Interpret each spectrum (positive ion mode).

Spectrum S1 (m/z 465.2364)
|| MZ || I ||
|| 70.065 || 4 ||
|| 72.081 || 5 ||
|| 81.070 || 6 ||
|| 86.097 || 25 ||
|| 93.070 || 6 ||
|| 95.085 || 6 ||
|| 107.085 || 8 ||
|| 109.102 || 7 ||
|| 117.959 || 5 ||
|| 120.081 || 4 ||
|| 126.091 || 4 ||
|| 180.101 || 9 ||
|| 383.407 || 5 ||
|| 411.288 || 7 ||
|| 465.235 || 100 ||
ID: Ion formula probably C25H34N2NaO5+. Another ion of the same compound would help confirm this. Estimated probability 0.73. Eluted at 3.3 min.
Peaks:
70.065 C4H8N+
72.081 C4H10N+
81.070 C6H9+
86.097 C5H12N+
93.070 C7H9+
95.085 C7H11+
107.085 C8H11+
109.102 C8H13+
120.081 C8H10N+
126.091 C7H12NO+
180.101 C10H14NO2+
465.235 C25H34N2NaO5+ precursor

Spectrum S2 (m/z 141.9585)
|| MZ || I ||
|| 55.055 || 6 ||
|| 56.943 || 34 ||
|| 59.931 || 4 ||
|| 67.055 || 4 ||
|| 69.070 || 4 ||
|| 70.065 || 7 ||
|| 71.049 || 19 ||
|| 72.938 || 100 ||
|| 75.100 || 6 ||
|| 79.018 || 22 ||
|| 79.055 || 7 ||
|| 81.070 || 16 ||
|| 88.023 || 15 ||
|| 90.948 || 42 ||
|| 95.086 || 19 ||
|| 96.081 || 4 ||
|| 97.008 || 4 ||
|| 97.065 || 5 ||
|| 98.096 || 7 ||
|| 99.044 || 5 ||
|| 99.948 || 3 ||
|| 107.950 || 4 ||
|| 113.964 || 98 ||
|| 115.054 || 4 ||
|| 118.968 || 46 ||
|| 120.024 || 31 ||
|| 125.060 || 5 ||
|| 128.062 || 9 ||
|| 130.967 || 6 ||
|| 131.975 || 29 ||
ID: Likely inorganic or metal-containing ion. Estimated probability 0.80. Eluted at 3.3 min.

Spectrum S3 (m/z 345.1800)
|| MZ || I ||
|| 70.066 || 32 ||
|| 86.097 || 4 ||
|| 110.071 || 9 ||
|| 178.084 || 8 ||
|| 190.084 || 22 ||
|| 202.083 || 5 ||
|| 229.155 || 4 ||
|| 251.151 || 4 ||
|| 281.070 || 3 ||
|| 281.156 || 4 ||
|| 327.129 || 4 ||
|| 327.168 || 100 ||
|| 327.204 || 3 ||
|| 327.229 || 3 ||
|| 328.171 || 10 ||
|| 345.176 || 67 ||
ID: Small ions: 110.071 C5H8N3+, 70.066 C4H8N+. Possible markers: 70.066 (proline immonium). Eluted at 3.4 min.

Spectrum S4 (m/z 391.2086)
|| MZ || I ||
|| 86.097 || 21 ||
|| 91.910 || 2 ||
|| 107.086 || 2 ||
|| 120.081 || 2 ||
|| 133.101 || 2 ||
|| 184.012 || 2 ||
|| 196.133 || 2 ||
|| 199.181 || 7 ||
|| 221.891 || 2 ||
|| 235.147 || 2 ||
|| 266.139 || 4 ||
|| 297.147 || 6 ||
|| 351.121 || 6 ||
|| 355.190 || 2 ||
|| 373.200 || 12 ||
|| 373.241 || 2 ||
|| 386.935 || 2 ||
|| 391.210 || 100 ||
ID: Small ions: 133.101 C10H13+, 120.081 C8H10N+, 107.086 C8H11+, 86.097 C5H12N+. Possible markers: 86.097 (leucine or isoleucine immonium). Eluted at 3.4 min.

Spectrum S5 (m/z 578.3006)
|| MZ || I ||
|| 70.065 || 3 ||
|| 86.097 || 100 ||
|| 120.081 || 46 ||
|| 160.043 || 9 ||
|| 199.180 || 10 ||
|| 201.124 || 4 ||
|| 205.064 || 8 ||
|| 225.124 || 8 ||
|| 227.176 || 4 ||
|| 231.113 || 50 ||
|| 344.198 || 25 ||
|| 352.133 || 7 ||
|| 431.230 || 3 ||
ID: Ion formula probably C28H44N5O6S+. Estimated probability 0.65. Eluted at 3.4 min.
Peaks:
86.097 C5H12N+
120.081 C8H10N+
160.043 C6H10NO2S+
199.180 C11H23N2O+
201.124 C9H17N2O3+
225.124 C11H17N2O3+
227.176 C12H23N2O2+
231.113 C13H15N2O2+
352.133 C16H22N3O4S+

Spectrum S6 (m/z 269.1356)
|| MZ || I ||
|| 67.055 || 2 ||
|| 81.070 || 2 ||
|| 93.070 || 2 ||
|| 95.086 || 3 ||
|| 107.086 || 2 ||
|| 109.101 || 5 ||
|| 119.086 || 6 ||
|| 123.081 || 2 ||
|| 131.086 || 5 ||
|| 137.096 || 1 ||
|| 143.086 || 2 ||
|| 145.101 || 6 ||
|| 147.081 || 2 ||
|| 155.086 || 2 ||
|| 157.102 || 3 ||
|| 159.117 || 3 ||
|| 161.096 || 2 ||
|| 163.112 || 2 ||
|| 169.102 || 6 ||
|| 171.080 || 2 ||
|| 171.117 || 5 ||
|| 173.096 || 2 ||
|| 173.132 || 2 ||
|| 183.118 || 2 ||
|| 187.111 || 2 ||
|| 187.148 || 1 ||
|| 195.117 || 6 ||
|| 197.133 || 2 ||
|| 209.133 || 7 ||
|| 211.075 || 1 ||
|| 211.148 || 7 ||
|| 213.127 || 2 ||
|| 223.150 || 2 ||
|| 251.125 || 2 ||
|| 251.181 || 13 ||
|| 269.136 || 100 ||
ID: Ion formula probably C12H22NaO5+. The call may need more than this one scan. Eluted at 3.4 min.

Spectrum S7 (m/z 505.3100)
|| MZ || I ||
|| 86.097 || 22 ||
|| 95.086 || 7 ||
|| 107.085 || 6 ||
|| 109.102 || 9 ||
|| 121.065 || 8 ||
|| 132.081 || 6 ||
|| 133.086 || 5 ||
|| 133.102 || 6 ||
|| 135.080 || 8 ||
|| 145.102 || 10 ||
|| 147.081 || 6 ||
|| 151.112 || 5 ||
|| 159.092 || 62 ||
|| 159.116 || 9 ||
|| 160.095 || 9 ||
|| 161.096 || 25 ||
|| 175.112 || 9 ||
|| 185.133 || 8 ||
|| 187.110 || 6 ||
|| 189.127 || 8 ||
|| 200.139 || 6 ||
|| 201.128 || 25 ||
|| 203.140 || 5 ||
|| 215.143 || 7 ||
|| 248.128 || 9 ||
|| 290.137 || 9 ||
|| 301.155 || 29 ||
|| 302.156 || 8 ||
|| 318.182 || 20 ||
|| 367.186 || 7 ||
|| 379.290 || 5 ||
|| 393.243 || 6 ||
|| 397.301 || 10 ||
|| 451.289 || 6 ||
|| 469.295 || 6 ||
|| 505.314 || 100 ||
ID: Small ions: 159.092 C10H11N2+, 151.112 C10H15O+, 145.102 C11H13+, 135.080 C9H11O+, 133.102 C10H13+, 132.081 C9H10N+, 121.065 C8H9O+, 109.102 C8H13+, 95.086 C7H11+, 86.097 C5H12N+. Possible markers: 159.092 (tryptophan immonium), 86.097 (leucine or isoleucine immonium). Eluted at 3.4 min.

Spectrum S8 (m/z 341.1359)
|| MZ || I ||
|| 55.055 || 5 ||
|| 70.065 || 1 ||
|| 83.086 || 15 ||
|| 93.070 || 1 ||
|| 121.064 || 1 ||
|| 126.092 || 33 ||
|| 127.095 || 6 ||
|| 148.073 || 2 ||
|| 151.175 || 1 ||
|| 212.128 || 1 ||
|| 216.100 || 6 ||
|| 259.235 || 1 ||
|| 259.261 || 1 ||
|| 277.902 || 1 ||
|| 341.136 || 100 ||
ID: Small ions: 126.092 C7H12NO+, 83.086 C6H11+, 55.055 C4H7+. Eluted at 3.4 min.

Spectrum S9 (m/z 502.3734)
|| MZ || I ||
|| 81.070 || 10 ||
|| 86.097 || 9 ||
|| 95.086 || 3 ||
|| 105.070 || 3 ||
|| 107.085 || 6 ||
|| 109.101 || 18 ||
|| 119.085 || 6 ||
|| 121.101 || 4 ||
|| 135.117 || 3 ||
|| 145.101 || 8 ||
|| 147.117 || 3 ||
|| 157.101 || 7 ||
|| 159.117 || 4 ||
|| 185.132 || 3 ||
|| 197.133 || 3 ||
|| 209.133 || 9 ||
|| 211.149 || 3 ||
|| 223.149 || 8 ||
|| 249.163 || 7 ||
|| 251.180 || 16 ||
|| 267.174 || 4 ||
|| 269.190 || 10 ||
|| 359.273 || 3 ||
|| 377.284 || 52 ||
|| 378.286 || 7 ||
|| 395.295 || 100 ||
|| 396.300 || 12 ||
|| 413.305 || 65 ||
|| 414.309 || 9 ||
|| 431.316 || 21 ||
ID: Ion C27H52NO7+, likely [M+NH4]+ of C27H48O7; structure open. Some main peaks are unassigned, so the spectrum may be mixed. Eluted at 3.4 min.

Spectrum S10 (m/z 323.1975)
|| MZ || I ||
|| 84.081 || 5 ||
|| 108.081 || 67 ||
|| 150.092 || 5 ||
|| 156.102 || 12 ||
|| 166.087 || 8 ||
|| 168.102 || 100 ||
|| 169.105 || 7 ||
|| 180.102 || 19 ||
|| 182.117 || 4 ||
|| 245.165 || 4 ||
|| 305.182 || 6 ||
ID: Ion formula probably C17H27N2O4+. Estimated probability 0.64. Eluted at 3.4 min.
Peaks:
84.081 C5H10N+
108.081 C7H10N+
150.092 C9H12NO+
156.102 C8H14NO2+
166.087 C9H12NO2+
168.102 C9H14NO2+
180.102 C10H14NO2+
245.165 C15H21N2O+ (C2H6O3 lost)

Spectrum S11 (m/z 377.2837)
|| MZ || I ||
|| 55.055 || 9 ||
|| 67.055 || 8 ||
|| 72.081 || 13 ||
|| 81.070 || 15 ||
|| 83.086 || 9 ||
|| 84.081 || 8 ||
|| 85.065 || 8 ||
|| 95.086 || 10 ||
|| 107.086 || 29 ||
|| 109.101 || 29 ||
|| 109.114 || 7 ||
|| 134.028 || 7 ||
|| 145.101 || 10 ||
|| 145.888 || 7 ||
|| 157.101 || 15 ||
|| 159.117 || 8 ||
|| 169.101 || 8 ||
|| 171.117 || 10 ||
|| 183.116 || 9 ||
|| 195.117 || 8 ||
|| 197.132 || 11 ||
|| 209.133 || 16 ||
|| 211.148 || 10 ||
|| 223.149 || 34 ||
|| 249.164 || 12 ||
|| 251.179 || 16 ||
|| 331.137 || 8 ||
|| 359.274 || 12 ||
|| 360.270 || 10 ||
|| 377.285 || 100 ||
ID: Neutral losses: H2O to 359.274. Small ions: 171.117 C13H15+, 159.117 C12H15+, 157.101 C12H13+, 145.101 C11H13+, 109.101 C8H13+, 107.086 C8H11+, 95.086 C7H11+, 85.065 C5H9O+, 84.081 C5H10N+, 83.086 C6H11+, 81.070 C6H9+, 72.081 C4H10N+, 67.055 C5H7+, 55.055 C4H7+. Possible markers: 84.081 (lysine or pipecolate immonium). Eluted at 3.4 min.

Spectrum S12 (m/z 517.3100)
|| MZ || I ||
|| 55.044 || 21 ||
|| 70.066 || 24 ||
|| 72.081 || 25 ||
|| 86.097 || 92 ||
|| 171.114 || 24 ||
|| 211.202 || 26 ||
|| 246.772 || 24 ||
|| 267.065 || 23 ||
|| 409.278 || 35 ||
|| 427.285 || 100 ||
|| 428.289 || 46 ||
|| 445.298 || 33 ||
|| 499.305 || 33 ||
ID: Small ions: 86.097 C5H12N+, 72.081 C4H10N+, 70.066 C4H8N+. Possible markers: 86.097 (leucine or isoleucine immonium), 70.066 (proline immonium). Eluted at 3.4 min.

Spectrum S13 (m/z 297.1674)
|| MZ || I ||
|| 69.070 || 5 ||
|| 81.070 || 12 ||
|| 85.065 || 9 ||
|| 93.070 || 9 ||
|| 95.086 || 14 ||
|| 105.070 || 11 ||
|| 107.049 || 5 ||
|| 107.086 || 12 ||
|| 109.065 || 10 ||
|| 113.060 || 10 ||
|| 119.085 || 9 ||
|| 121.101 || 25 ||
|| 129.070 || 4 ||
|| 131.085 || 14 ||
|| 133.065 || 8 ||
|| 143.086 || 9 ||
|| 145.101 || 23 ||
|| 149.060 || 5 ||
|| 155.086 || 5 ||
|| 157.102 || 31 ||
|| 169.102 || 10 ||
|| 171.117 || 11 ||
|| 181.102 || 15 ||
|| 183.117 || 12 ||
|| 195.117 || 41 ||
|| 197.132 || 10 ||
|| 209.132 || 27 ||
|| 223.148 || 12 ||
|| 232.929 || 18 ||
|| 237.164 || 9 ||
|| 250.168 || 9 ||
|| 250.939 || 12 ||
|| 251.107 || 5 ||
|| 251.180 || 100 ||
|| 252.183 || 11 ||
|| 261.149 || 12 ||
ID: Ion formula probably C14H26NaO5+. The call may need more than this one scan. Eluted at 3.5 min.

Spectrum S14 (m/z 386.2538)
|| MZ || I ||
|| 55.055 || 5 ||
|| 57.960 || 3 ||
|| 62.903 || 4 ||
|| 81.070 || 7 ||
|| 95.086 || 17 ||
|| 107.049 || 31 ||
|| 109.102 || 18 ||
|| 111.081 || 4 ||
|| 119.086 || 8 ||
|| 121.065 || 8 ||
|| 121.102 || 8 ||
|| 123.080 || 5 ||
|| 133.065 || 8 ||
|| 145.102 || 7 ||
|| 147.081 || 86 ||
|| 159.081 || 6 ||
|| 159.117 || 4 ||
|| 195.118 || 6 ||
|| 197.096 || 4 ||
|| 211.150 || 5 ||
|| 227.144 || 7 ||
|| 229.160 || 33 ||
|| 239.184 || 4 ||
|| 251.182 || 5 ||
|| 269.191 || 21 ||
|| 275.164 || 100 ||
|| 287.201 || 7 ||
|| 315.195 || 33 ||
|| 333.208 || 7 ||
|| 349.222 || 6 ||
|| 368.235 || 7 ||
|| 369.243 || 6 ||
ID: Ion C20H36NO6+, likely [M+NH4]+ of C20H32O6; structure open. This scan alone may not settle the call. Estimated probability 0.72. Eluted at 3.5 min.
Peaks:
55.055 C4H7+
81.070 C6H9+
95.086 C7H11+
107.049 C7H7O+
109.102 C8H13+
111.081 C7H11O+
119.086 C9H11+
121.065 C8H9O+
121.102 C9H13+
123.080 C8H11O+
133.065 C9H9O+
145.102 C11H13+
147.081 C10H11O+
159.081 C11H11O+
159.117 C12H15+
269.191 C19H25O+
275.164 C17H23O3+
287.201 C19H27O2+ (CH9NO4 lost)
315.195 C20H27O3+ (H9NO3 lost)

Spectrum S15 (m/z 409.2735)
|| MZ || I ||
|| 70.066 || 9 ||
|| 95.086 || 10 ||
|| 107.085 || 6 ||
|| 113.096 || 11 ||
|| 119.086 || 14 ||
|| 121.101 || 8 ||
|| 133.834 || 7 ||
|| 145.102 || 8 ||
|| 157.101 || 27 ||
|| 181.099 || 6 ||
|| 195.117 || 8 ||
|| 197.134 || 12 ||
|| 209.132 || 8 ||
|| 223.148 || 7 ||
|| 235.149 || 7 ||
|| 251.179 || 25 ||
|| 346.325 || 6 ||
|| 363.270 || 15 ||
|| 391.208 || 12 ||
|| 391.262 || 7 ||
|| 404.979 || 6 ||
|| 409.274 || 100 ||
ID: Small ions: 157.101 C12H13+, 121.101 C9H13+, 119.086 C9H11+, 113.096 C7H13O+, 107.085 C8H11+, 95.086 C7H11+, 70.066 C4H8N+. Possible markers: 70.066 (proline immonium). Eluted at 3.5 min.

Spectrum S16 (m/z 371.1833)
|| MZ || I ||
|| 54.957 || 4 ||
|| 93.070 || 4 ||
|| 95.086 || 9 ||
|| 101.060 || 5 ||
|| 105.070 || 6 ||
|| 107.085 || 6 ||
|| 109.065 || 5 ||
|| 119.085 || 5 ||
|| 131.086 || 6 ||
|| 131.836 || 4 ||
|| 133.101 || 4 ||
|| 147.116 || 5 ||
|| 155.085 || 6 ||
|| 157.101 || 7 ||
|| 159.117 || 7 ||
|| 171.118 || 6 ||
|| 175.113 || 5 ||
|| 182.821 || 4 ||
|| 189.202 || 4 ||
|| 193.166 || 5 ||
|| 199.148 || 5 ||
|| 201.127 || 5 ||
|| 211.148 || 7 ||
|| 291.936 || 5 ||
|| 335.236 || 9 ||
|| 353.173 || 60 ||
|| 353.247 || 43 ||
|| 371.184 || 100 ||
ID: Ion C20H28NaO5+, likely [M+Na]+ of C20H28O5; structure open. Estimated probability 0.89. Eluted at 3.5 min.
Peaks:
93.070 C7H9+
95.086 C7H11+
101.060 C5H9O2+
105.070 C8H9+
107.085 C8H11+
109.065 C7H9O+
119.085 C9H11+
131.086 C10H11+
133.101 C10H13+
147.116 C11H15+
155.085 C12H11+
157.101 C12H13+
159.117 C12H15+
175.113 C12H15O+
199.148 C15H19+
201.127 C14H17O+
211.148 C16H19+
353.173 C20H26NaO4+ (H2O lost)
371.184 C20H28NaO5+ precursor

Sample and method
Sample origin: Rattus norvegicus
MS platform: Q Exactive
Preparation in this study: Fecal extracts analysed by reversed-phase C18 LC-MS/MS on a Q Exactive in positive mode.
Run details: material: feces; setting: normal light-dark cycle; treatment: control diet
Title: ONR Primary - Rat - fecal
Keywords: ONR, Stool, metabolomics, sleep, GNPS
Repository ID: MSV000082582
